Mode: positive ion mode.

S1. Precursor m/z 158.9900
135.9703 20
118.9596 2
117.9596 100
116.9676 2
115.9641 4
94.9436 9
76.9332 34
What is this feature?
Reads as inorganic or metal-containing ion. Estimated probability 0.80. Elutes at 630 s.

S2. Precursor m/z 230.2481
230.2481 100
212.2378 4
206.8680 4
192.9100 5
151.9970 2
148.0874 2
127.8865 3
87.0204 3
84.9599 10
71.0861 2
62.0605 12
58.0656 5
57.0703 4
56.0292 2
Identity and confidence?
Likely formula C14H31NO ([M+H]+, ion C14H32NO+). Elutes at 620 s.

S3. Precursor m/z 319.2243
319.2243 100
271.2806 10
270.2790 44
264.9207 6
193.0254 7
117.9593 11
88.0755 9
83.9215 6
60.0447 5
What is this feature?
Unknown. Elutes at 624 s.

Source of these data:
Instrument: Q Exactive
This injection: run type: blank
Project: ABX 3D Mouse Plates 22-28
